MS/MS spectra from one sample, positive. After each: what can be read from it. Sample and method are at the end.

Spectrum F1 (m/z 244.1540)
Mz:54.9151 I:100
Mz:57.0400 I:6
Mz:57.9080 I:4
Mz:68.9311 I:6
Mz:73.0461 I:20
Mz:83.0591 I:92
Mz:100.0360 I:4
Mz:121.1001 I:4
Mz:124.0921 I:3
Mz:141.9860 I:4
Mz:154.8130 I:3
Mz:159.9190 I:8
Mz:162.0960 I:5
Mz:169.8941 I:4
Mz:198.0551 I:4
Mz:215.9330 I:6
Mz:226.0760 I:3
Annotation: Ion formula C12H22NO4+; adduct and structure open. This scan alone may not settle the call. Much of the strong signal is not assigned to this ion. Observed at 2991 s.

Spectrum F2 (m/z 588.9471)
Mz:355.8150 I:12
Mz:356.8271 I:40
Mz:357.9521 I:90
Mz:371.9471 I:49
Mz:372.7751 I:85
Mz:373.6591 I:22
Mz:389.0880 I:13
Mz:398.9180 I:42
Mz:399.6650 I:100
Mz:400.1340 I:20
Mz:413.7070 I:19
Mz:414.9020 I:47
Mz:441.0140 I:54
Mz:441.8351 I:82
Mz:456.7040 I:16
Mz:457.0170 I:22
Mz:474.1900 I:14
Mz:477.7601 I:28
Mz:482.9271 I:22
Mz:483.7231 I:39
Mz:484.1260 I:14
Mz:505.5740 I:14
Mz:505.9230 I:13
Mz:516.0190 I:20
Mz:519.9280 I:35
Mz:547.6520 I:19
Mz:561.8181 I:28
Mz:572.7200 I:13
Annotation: Reads as inorganic or metal-containing ion. Estimated probability 0.65. Observed at 2994 s.

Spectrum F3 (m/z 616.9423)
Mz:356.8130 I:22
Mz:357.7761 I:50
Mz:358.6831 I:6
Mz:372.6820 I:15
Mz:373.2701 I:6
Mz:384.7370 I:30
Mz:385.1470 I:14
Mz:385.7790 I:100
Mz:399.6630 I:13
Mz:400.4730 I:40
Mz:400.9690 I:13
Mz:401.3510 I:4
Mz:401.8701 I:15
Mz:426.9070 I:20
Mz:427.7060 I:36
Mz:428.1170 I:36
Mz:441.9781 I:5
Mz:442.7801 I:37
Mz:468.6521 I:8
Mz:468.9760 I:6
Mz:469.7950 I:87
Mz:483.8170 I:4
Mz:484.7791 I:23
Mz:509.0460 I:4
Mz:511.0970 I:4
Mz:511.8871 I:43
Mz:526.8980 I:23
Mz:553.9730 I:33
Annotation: Reads as inorganic or metal-containing ion. Estimated probability 0.65. Observed at 2993 s.

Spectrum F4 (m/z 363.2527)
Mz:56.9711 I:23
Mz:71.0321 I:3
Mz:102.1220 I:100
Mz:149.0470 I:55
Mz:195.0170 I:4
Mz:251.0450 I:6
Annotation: Ion formula C22H35O4+; adduct and structure open. This scan alone may not settle the call. Much of the strong signal is not assigned to this ion. Observed at 2992 s.

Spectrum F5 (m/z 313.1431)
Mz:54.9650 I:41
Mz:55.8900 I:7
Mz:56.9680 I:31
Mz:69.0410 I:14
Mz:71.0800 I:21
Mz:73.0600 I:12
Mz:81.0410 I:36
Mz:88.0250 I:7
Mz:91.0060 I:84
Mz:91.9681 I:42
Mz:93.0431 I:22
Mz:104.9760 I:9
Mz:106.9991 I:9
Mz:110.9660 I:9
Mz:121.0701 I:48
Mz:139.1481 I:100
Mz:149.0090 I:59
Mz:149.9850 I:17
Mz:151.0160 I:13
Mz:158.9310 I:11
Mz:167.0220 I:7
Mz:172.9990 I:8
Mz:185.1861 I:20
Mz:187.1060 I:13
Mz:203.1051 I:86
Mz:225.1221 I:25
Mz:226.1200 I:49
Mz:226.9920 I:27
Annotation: Best ion formula, uncertain: C19H21O4+. Much of the strong signal is not assigned to this ion. Observed at 2993 s.

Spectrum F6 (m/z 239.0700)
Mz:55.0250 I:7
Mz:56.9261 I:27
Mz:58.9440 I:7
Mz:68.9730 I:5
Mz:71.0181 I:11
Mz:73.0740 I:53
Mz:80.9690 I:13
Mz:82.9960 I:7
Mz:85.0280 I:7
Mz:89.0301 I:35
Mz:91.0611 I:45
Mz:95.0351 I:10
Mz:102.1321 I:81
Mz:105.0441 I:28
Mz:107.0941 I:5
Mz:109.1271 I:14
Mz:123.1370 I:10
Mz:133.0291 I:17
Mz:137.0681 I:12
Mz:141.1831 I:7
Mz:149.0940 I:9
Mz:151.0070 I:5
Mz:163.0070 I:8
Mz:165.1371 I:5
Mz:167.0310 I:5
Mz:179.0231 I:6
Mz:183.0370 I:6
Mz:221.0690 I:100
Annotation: No formula scored well. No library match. Observed at 2993 s.

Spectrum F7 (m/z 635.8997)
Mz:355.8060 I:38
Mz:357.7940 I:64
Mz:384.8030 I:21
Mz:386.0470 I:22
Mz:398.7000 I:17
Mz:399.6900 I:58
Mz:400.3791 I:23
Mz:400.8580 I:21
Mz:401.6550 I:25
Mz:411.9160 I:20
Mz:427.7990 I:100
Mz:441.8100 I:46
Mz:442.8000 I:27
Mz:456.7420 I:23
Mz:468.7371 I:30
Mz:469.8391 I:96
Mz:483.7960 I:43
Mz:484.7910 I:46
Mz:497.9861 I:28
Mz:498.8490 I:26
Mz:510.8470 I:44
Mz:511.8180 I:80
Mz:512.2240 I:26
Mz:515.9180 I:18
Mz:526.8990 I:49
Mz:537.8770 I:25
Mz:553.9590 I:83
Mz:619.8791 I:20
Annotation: Reads as inorganic or metal-containing ion. Estimated probability 0.65. Observed at 2993 s.

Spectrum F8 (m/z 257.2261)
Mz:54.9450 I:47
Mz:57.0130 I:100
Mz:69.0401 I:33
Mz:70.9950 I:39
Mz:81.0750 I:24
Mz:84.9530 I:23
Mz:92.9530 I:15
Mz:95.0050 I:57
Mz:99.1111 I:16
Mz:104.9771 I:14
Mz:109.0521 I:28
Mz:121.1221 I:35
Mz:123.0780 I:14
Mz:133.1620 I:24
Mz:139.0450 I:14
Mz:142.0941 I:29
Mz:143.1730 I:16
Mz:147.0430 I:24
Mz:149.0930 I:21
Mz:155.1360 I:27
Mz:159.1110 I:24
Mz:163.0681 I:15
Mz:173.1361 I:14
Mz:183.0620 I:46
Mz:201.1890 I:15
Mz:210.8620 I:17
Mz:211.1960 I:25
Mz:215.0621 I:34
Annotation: No formula scored well. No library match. Observed at 2993 s.

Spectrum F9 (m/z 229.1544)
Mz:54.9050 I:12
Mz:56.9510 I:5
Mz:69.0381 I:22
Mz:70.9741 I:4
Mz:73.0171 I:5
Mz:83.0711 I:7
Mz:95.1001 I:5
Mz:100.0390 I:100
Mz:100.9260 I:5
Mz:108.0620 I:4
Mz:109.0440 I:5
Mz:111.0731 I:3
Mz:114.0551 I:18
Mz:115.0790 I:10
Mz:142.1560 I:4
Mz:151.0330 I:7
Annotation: Assigned ions: 114.0551 C5H8NO2+, 100.0390 C4H6NO2+. Best ion formula, uncertain: C11H21N2O3+. Estimated probability 0.59. Observed at 2992 s.

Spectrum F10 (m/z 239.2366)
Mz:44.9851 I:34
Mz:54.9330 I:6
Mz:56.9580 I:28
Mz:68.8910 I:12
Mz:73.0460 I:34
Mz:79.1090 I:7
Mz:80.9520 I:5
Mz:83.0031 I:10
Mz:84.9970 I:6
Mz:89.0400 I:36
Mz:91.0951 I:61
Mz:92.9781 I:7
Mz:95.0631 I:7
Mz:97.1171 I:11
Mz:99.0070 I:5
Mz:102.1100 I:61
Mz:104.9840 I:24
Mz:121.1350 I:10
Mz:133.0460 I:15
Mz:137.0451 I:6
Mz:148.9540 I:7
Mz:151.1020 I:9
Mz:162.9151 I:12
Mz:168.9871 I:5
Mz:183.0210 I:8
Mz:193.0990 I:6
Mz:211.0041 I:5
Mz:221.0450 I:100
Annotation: No formula scored well. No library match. Observed at 2994 s.

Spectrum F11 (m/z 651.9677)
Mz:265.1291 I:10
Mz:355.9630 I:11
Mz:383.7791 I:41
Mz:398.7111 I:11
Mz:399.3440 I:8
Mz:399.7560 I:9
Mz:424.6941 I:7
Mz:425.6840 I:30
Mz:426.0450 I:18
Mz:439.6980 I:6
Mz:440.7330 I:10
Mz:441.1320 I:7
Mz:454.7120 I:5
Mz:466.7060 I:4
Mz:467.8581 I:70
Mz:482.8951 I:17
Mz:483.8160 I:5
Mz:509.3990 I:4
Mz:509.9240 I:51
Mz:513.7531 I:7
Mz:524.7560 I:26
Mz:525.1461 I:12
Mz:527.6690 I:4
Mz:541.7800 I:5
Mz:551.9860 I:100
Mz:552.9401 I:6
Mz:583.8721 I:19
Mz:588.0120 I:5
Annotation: Reads as inorganic or metal-containing ion. Estimated probability 0.65. Observed at 2992 s.

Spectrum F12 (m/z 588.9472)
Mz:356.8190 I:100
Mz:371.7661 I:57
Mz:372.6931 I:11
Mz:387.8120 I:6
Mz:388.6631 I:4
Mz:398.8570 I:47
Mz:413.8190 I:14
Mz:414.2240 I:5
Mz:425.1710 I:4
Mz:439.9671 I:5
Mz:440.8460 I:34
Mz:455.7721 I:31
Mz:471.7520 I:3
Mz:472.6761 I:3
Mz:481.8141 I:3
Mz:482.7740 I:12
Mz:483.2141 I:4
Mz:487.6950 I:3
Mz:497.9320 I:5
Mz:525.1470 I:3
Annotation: Reads as inorganic or metal-containing ion. Estimated probability 0.65. Observed at 2992 s.

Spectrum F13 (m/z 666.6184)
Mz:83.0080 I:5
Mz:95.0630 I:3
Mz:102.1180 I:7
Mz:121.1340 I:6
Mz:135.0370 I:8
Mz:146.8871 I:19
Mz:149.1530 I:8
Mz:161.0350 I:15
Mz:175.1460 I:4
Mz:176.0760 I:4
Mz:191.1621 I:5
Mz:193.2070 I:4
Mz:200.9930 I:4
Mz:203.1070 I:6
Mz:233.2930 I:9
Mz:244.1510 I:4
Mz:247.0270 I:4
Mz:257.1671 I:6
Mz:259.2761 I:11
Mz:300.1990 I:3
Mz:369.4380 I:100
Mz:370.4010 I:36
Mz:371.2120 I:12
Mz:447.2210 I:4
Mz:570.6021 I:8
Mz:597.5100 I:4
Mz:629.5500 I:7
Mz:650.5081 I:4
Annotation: Best ion formula, uncertain: C45H80NO2+. Much of the strong signal is not assigned to this ion. Observed at 2994 s.

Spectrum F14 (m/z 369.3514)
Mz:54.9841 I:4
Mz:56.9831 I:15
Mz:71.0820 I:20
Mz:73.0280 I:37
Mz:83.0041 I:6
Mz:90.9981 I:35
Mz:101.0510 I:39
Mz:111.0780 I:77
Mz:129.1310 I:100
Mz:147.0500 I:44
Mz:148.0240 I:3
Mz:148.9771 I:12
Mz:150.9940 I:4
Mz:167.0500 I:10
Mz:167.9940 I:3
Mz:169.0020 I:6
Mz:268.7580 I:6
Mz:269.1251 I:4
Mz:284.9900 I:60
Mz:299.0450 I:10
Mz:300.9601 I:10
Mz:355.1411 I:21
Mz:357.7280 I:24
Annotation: Best ion formula, uncertain: C27H45+. Possibly formed in the source. Much of the strong signal is not assigned to this ion. Observed at 2994 s.

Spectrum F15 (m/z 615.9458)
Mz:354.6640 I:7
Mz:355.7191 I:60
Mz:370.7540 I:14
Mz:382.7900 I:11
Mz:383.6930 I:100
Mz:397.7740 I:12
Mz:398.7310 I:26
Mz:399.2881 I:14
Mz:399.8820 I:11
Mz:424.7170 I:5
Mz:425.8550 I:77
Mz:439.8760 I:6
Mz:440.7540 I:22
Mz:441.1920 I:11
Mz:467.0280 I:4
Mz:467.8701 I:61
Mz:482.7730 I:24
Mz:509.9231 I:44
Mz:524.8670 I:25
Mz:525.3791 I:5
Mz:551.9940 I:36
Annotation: Reads as inorganic or metal-containing ion. Estimated probability 0.65. Observed at 2991 s.

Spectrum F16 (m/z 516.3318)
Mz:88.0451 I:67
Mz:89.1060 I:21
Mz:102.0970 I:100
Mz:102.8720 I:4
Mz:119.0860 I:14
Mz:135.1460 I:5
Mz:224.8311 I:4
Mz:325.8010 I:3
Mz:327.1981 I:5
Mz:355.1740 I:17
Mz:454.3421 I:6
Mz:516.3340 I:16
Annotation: Best ion formula, uncertain: C30H46NO6+. This scan alone may not settle the call. Much of the strong signal is not assigned to this ion. Observed at 2993 s.

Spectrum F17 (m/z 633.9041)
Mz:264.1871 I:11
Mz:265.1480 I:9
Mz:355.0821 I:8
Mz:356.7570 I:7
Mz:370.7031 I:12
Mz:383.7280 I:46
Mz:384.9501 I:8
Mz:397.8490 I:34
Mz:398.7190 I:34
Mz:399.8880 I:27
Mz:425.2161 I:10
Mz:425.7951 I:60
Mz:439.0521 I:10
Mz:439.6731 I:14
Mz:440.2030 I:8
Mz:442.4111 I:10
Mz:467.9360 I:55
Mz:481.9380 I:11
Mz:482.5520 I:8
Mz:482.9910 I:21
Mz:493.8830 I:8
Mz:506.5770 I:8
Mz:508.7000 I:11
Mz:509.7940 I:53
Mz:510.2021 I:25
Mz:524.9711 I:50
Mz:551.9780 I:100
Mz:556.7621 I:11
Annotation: Reads as inorganic or metal-containing ion. Estimated probability 0.65. Observed at 2994 s.

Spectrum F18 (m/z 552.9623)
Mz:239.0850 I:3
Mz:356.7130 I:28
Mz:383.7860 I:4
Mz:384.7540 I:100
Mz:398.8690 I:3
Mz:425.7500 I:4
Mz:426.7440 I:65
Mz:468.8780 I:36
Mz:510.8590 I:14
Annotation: Reads as inorganic or metal-containing ion. Estimated probability 0.65. Observed at 2992 s.

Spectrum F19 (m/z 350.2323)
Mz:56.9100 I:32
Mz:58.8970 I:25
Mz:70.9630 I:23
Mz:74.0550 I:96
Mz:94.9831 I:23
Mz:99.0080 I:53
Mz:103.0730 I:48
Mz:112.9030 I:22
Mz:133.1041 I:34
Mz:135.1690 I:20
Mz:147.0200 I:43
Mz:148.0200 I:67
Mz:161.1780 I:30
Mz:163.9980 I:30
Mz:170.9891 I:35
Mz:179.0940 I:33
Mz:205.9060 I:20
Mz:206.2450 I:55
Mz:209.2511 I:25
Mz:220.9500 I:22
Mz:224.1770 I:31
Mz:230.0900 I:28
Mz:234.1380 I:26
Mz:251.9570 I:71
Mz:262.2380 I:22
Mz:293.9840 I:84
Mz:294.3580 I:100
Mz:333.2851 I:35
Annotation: Best ion formula, uncertain: C20H32NO4+. Much of the strong signal is not assigned to this ion. Observed at 2992 s.

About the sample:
Organism: Homo sapiens
Mass spectrometer: Orbitrap Eclipse
Sample: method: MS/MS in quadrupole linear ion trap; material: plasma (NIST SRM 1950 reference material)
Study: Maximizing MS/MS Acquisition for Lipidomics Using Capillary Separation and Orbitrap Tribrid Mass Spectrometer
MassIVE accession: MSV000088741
